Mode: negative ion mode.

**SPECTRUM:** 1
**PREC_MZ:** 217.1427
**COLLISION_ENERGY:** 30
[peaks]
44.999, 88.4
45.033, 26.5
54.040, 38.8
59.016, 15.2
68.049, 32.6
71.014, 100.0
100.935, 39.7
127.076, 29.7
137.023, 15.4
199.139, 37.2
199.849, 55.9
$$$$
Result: Ion formula probably C11H21O4-. This scan alone may not settle the call. Elutes at 74 s.

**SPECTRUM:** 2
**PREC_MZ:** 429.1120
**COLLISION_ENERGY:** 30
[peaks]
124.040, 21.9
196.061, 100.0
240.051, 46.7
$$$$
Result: Tentative formulas, best first: C21H21N2O6S- 0.33; C17H21N2O11- 0.13. Elutes at 74 s.

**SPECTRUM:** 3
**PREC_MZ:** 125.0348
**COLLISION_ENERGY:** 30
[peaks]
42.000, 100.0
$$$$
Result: Composition C5H5N2O2-; not identified further. This scan alone may not settle the call. Confidence 0.91. Elutes at 75 s.
Possible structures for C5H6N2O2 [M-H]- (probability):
Thymine, Cc1cnc(O)nc1O (0.17)
none of these (0.83)
Fragment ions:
m/z 42.000 CNO-

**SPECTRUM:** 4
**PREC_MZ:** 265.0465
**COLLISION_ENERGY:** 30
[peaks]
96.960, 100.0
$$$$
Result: Likely inorganic or metal-containing ion. Confidence 0.80. The spectrum may be mixed. Elutes at 75 s.

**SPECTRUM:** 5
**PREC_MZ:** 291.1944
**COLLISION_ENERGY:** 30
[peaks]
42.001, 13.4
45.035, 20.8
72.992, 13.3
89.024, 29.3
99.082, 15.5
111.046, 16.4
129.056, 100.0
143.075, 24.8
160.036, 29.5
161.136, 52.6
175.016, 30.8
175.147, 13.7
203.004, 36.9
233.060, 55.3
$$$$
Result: Composition C18H27O3-; not identified further. This scan alone may not settle the call. Some main peaks are unassigned, so the spectrum may be mixed. Elutes at 75 s.

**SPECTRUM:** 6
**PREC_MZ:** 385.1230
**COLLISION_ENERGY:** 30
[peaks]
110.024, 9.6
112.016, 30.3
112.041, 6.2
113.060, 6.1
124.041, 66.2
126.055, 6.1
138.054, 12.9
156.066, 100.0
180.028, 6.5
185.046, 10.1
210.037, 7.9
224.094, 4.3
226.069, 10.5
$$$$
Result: Small ions: 112.041 C5H6NO2-. Tentative formulas, best first: C16H21N2O9- 0.28. Elutes at 75 s.

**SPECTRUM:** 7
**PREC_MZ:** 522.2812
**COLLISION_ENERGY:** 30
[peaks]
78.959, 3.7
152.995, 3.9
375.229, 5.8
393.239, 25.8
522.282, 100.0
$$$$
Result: Mass differences fit C5H7NO3 to 393.239. Tentative formulas, best first: C24H45NO9P- 0.70. Top candidate: [M-H]- of C24H46NO9P. If C24H45NO9P-: peaks explained: 393.239 C19H38O6P-, 375.229 C19H36O5P-, 152.995 C3H6O5P-, 78.959 O3P-. Elutes at 75 s.

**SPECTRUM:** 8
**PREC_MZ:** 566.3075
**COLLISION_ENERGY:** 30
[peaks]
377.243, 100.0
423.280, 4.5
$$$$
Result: Ion formula probably C26H49NO10P-. Confidence 0.54. Elutes at 75 s.

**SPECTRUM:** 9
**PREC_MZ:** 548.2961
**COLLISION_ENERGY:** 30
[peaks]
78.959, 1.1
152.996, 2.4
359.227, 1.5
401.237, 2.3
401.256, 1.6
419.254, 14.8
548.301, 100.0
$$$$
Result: Ion formula probably C26H47NO9P-. Confidence 0.52. Elutes at 77 s.
Fragment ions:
m/z 548.301 C26H47NO9P- precursor
m/z 419.254 C21H40O6P-
m/z 152.996 C3H6O5P-
m/z 78.959 O3P-

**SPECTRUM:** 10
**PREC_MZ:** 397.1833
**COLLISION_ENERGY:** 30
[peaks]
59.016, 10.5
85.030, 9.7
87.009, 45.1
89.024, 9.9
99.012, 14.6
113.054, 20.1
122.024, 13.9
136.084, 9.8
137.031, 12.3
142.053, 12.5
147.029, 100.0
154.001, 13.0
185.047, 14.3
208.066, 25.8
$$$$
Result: Ion formula probably C20H29O8-. This scan alone may not settle the call. Confidence 0.80. The spectrum may be mixed. Elutes at 78 s.
Fragment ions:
m/z 185.047 C8H9O5-
m/z 147.029 C5H7O5-
m/z 89.024 C3H5O3-
m/z 87.009 C3H3O3-
m/z 85.030 C4H5O2-

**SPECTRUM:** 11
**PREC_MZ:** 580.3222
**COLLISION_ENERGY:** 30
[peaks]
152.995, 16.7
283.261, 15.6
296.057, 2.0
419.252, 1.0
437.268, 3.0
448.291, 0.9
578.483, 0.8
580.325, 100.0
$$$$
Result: Ion formula probably C27H51NO10P-. Confidence 0.54. Elutes at 79 s.
Possible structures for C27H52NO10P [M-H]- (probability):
CCCCCCCCCCCCCCCCCC(=O)OCC(O)COP(=O)(O)OCC(NC(=O)CC)C(=O)O (0.07)
CCCCCCCCCCCCCCCCCC(=O)OCC(O)COP(=O)(O)OCCNC(=O)CCC(=O)O (in silico) (0.03)
none of these (0.90)
Fragment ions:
m/z 580.325 C27H51NO10P- precursor
m/z 437.268 C21H42O7P-
m/z 152.995 C3H6O5P-

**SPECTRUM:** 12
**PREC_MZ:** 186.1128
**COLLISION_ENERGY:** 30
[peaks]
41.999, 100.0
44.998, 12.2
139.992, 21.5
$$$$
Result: Likely formula C9H17NO3 ([M-H]-, ion C9H16NO3-). Confidence 0.83. The spectrum may be mixed. Elutes at 79 s.
Possible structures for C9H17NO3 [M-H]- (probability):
Pivagabine, CC(C)(C)C(=O)NCCCC(=O)O (0.48)
8-amino-7-oxononanoic acid, CC(N)C(=O)CCCCCC(=O)O (0.03)
4-methylhexanoylglycine, CCC(C)CCC(=O)NCC(=O)O (0.03)
none of these (0.46)
Fragment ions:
m/z 44.998 CHO2-
m/z 41.999 CNO-

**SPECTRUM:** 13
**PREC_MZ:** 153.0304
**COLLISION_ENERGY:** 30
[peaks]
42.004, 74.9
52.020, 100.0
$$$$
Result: Likely formula C6H6N2O3 ([M-H]-, ion C6H5N2O3-). Confidence 0.88. Elutes at 80 s.
Fragment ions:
m/z 52.020 C3H2N-

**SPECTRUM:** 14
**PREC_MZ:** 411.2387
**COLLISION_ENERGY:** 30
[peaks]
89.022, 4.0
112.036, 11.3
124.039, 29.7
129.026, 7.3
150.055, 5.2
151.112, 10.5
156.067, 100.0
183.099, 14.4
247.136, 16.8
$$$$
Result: Ion formula probably C22H35O7-. This scan alone may not settle the call. Some main peaks are unassigned, so the spectrum may be mixed. The spectrum may be mixed. Elutes at 80 s.

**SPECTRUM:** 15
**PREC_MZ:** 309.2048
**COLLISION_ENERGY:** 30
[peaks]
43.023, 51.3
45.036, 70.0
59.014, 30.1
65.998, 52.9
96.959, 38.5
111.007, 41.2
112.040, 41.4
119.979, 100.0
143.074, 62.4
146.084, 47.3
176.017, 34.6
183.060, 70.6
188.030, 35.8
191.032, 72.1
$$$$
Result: Ion formula probably C18H29O4-. This scan alone may not settle the call. Some main peaks are unassigned, so the spectrum may be mixed. Elutes at 81 s.

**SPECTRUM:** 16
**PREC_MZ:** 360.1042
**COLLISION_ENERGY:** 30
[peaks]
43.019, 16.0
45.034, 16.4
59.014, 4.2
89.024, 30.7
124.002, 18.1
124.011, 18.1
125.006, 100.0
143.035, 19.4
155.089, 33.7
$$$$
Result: Small ions: 89.024 C3H5O3-, 45.034 C2H5O-, 43.019 C2H3O-. Commonly read as 89.024 (lactate), though other structures fit. Tentative formulas, best first: C14H22N3O4S2- 0.17. The spectrum may be mixed. Elutes at 81 s.

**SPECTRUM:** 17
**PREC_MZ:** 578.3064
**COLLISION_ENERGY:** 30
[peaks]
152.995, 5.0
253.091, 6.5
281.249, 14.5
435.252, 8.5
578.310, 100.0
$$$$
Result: Ion formula probably C27H49NO10P-. Confidence 0.61. Elutes at 81 s.
Possible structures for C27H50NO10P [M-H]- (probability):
CCCCCCCCC=CCCCCCCCC(=O)OCC(O)COP(=O)(O)OCC(NC(=O)CC)C(=O)O (0.37)
none of these (0.63)
Fragment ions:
m/z 578.310 C27H49NO10P- precursor
m/z 435.252 C21H40O7P-
m/z 281.249 C18H33O2-
m/z 152.995 C3H6O5P-

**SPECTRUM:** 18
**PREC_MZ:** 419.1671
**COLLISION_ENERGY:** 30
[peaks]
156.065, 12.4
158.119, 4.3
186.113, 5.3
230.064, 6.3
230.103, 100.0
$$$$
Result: Ion formula probably C20H28NaO8-. This ion alone may not settle the call. Some main peaks are unassigned, so the spectrum may be mixed. Elutes at 81 s.

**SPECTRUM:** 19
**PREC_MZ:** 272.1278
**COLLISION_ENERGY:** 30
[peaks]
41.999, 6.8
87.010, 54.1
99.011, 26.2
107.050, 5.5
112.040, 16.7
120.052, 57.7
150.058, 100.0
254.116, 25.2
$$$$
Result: Ion formula probably C16H18NO3-. This scan alone may not settle the call. Some main peaks are unassigned, so the spectrum may be mixed. The spectrum may be mixed. Elutes at 82 s.

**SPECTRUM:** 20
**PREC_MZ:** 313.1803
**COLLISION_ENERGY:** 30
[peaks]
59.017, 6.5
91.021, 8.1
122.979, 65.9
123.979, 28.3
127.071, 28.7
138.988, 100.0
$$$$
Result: Ion formula probably C20H25O3-. This ion alone may not settle the call. Some main peaks are unassigned, so the spectrum may be mixed. Elutes at 82 s.

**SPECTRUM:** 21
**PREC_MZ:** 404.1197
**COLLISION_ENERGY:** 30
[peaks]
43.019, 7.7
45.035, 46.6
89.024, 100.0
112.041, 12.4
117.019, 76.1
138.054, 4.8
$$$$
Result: Ion formula probably C16H22NO11-. Confidence 0.69. Elutes at 83 s.
Fragment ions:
m/z 117.019 C4H5O4-
m/z 112.041 C5H6NO2-
m/z 89.024 C3H5O3-
m/z 45.035 C2H5O-
m/z 43.019 C2H3O-

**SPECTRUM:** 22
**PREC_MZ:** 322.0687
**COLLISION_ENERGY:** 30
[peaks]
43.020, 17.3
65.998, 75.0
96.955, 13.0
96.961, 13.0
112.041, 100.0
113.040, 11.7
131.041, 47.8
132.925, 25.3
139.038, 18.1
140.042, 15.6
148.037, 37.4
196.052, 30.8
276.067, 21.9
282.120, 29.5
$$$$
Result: Small ions: 113.040 C9H5-, 112.041 C5H6NO2-, 43.020 C2H3O-. Tentative formulas, best first: C14H16N3O2S2- 0.43. Elutes at 83 s.

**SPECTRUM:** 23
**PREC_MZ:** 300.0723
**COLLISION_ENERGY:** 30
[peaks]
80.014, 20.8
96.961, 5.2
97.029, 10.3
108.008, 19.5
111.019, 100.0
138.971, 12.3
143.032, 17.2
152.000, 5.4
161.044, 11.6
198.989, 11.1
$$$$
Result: Ion formula probably C12H14NO8-. This ion alone may not settle the call. Some main peaks are unassigned, so the spectrum may be mixed. Elutes at 84 s.

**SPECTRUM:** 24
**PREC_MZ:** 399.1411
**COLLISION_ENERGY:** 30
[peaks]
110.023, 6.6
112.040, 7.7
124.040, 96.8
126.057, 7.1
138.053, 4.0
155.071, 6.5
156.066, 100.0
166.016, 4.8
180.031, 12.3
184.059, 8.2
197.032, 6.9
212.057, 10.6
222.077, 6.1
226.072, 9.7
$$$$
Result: Probably not a sample metabolite as such: magnesium adduct ion, MgC16H25NO9-. Confidence 0.58. Elutes at 84 s.

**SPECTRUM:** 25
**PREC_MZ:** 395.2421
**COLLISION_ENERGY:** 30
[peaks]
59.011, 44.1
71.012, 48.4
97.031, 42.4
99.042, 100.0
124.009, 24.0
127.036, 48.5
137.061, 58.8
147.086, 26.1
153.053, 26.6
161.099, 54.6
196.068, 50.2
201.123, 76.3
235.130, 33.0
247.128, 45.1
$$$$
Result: Ion formula probably C22H35O6-. This scan alone may not settle the call. Some main peaks are unassigned, so the spectrum may be mixed. Elutes at 85 s.

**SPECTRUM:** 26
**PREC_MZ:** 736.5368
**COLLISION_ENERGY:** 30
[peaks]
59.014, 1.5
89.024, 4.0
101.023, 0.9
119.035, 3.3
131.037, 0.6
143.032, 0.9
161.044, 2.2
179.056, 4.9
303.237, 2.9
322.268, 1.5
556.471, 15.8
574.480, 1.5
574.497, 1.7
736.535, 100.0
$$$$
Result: Ion formula probably C42H74NO9-. Class: Sphingolipids. Confidence 0.84. Elutes at 85 s.
Fragment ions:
m/z 736.535 C42H74NO9- precursor
m/z 574.497 C40H64NO-
m/z 556.471 C36H62NO3-
m/z 179.056 C6H11O6-
m/z 119.035 C4H7O4-
m/z 101.023 C4H5O3-
m/z 89.024 C3H5O3-
m/z 59.014 C2H3O2-

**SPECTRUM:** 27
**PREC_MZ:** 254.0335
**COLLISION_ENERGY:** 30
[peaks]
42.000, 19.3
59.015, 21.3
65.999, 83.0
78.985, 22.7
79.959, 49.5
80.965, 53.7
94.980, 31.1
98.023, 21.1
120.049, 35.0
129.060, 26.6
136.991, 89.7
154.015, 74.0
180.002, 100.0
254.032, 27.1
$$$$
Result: Ion formula probably C7H12NO7S-. Confidence 0.84. Elutes at 85 s.
Fragment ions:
m/z 254.032 C7H12NO7S- precursor
m/z 154.015 C6H4NO4-
m/z 136.991 C3H5O4S-
m/z 120.049 C4H10NOS-
m/z 94.980 CH3O3S-
m/z 80.965 HO3S-
m/z 78.985 CH3O2S-
m/z 65.999 C3NO-
m/z 59.015 C2H3O2-

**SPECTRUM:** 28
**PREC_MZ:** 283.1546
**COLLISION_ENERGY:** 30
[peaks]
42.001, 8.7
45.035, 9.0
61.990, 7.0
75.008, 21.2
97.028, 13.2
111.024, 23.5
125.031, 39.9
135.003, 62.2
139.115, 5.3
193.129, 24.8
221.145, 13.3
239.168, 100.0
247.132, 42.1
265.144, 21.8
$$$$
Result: Ion formula probably C15H23O5-. The spectrum may be mixed. Elutes at 85 s.

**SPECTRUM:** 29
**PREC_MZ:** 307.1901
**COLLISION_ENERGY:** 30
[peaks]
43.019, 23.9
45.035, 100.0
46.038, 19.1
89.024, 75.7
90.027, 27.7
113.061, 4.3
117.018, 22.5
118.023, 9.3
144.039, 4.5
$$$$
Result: Ion formula probably C18H27O4-. Confidence 0.53. The spectrum may be mixed. Elutes at 85 s.
Fragment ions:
m/z 117.018 C4H5O4-
m/z 113.061 C6H9O2-
m/z 89.024 C3H5O3-
m/z 45.035 C2H5O-
m/z 43.019 C2H3O-

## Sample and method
Mass spectrometer: ABI Sciex 6600 TripleTOF
Study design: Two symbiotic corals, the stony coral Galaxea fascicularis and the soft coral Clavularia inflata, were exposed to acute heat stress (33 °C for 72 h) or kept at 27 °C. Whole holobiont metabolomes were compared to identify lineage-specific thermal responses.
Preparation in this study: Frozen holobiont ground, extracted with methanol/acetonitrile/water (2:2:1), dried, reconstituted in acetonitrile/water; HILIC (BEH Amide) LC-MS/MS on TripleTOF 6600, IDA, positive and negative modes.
Sample: run type: pooled QC; method: HILIC, negative mode; material: Holobiont; chromatography: HILIC; ACQUITY UPLC BEH Amide (100 x 2.1mm,1.7um)
Title: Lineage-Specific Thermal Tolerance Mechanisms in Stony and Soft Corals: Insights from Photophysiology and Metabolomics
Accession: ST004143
